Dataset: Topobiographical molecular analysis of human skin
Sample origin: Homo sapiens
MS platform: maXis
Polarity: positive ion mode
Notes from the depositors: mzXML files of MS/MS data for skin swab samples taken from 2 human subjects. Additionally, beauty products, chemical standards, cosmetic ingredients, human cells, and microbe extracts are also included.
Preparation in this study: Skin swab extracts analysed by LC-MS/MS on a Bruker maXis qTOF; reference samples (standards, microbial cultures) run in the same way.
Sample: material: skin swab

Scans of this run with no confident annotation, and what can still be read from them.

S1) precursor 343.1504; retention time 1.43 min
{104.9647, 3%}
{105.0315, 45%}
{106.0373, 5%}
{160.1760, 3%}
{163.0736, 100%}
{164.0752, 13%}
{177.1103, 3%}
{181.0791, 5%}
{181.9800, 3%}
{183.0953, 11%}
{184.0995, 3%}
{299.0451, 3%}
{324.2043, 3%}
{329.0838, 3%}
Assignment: Tentatively Di(propylene glycol) dibenzoate, CC(COCC(C)OC(=O)c1ccccc1)OC(=O)c1ccccc1 or a related isomer (C20H22O5, [M+H]+). A better scan would help confirm this. (p = 0.66).
Candidates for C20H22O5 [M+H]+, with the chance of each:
47% Di(propylene glycol) dibenzoate, CC(COCC(C)OC(=O)c1ccccc1)OC(=O)c1ccccc1
16% 2-(2-benzoyloxypropoxy)propyl benzoate, CC(COC(=O)c1ccccc1)OCC(C)OC(=O)c1ccccc1
5% 3-(3-benzoyloxypropoxy)propyl benzoate, O=C(OCCCOCCCOC(=O)c1ccccc1)c1ccccc1
5% 2-(1-benzoyloxypropan-2-yloxy)propyl benzoate, CC(COC(=O)c1ccccc1)OC(C)COC(=O)c1ccccc1
27% other

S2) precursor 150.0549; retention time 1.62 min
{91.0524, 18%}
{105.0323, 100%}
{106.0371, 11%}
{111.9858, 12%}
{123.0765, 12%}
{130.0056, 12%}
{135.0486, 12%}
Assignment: Mass differences fit CH3NO to 105.0323. Best ion formula, uncertain: C8H8NO2+. (p = 0.73)

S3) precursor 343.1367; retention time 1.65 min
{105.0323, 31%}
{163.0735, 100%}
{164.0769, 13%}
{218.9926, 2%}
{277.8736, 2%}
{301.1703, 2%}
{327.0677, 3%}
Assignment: Mass differences fit C6H12O6 to 163.0735. Best ion formula, uncertain: C16H23O8+. This ion alone may not settle the call. (p = 0.60)
